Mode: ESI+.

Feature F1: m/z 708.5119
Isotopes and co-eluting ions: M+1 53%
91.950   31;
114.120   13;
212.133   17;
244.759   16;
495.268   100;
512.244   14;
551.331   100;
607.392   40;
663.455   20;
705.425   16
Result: Losses from the precursor: C2H7N to 663.455. Tentative formulas, best first: C44H71NO4P+ (score 0.08, explains 65%). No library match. Elutes at 10.4 min. Collision energy 27.5.

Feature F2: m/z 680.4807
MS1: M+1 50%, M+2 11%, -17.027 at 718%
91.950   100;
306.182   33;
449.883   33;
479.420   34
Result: Composition C42H67NO4P+; not identified further. Another ion of the same compound would help confirm this. Much of the strong signal is not assigned to this ion. Elutes at 10.4 min. Collision energy 27.5.

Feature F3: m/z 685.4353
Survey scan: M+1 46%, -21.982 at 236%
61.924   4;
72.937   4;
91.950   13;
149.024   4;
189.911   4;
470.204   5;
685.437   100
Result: Composition C42H63NaO4P+; not identified further. Another ion of the same compound would help confirm this. Elutes at 10.4 min. Collision energy 27.5.

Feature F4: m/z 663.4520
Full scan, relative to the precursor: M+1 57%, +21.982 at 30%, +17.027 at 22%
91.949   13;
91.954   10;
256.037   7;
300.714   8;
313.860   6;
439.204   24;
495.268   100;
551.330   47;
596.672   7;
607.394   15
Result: Likely Tris(2,4-di-tert-butylphenyl)phosphate, CC(C)(C)c1ccc(OP(=O)(Oc2ccc(C(C)(C)C)cc2C(C)(C)C)Oc2ccc(C(C)(C)C)cc2C(C)(C)C)c(C(C)(C)C)c1 or a close isomer (C42H63O4P, [M+H]+). Class: Organic phosphoric acids and derivatives. Elutes at 14.7 min. Collision energy 27.5.
Assigned peaks: 439.204 C26H32O4P+ | 495.268 C30H40O4P+ | 551.330 C34H48O4P+ | 607.394 C38H56O4P+ loss of C4H8
Candidates for C42H63O4P [M+H]+, with the chance of each: Tris(2,4-di-tert-butylphenyl)phosphate, CC(C)(C)c1ccc(OP(=O)(Oc2ccc(C(C)(C)C)cc2C(C)(C)C)Oc2ccc(C(C)(C)C)cc2C(C)(C)C)c(C(C)(C)C)c1, p=0.38 | tris(3,5-ditert-butylphenyl) phosphate, CC(C)(C)c1cc(OP(=O)(Oc2cc(C(C)(C)C)cc(C(C)(C)C)c2)Oc2cc(C(C)(C)C)cc(C(C)(C)C)c2)cc(C(C)(C)C)c1, p=0.04 | none of these, p=0.58

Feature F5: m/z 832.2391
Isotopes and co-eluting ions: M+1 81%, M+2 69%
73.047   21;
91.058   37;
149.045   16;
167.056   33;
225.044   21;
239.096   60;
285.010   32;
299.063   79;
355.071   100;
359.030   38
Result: Likely siloxane background ion. Elutes at 14.3 min. Collision energy 27.5.

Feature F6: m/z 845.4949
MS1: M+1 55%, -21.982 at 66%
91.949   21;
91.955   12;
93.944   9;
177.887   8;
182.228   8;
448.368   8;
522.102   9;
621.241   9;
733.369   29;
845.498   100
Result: Tentative composition C48H66N6NaO6+. Another ion of the same compound would help confirm this. Elutes at 10.6 min. Collision energy 27.5.

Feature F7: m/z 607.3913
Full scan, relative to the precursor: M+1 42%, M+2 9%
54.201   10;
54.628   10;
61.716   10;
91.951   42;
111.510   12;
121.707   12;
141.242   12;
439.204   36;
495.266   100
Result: [M+H]+ of C38H55O4P; a weak lead is (2-tert-butylphenyl) bis(2,4-ditert-butylphenyl) phosphate, CC(C)(C)c1ccc(OP(=O)(Oc2ccccc2C(C)(C)C)Oc2ccc(C(C)(C)C)cc2C(C)(C)C)c(C(C)(C)C)c1 or something close to it. Elutes at 10.4 min. Collision energy 27.5.
Assigned peaks: 439.204 C26H32O4P+ | 495.266 C30H40O4P+
Candidates for C38H55O4P [M+H]+, with the chance of each: (2-tert-butylphenyl) bis(2,4-ditert-butylphenyl) phosphate, CC(C)(C)c1ccc(OP(=O)(Oc2ccccc2C(C)(C)C)Oc2ccc(C(C)(C)C)cc2C(C)(C)C)c(C(C)(C)C)c1, p=0.20 | CC(C)(C)c1ccc(OP(=O)(Oc2ccc(C(C)(C)C)cc2C(C)(C)C)Oc2ccc(C(C)(C)C)cc2C(C)(C)C)cc1 (in silico), p=0.10 | none of these, p=0.70

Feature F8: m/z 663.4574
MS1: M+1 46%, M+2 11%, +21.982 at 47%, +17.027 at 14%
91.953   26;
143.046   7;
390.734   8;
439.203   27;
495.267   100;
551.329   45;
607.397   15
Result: [M+H]+ of C42H63O4P, probably Tris(2,4-di-tert-butylphenyl)phosphate, CC(C)(C)c1ccc(OP(=O)(Oc2ccc(C(C)(C)C)cc2C(C)(C)C)Oc2ccc(C(C)(C)C)cc2C(C)(C)C)c(C(C)(C)C)c1. Elutes at 11.1 min. Collision energy 27.5.
Assigned peaks: 143.046 C3H12O4P+ | 439.203 C26H32O4P+ | 495.267 C30H40O4P+ | 551.329 C34H48O4P+ | 607.397 C38H56O4P+ loss of C4H8
Candidates for C42H63O4P [M+H]+, with the chance of each: Tris(2,4-di-tert-butylphenyl)phosphate, CC(C)(C)c1ccc(OP(=O)(Oc2ccc(C(C)(C)C)cc2C(C)(C)C)Oc2ccc(C(C)(C)C)cc2C(C)(C)C)c(C(C)(C)C)c1, p=0.76 | tris(3,5-ditert-butylphenyl) phosphate, CC(C)(C)c1cc(OP(=O)(Oc2cc(C(C)(C)C)cc(C(C)(C)C)c2)Oc2cc(C(C)(C)C)cc(C(C)(C)C)c2)cc(C(C)(C)C)c1, p=0.04 | none of these, p=0.20

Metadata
Instrument: Thermo Q Exactive Orbitrap
Run type: blank
Project: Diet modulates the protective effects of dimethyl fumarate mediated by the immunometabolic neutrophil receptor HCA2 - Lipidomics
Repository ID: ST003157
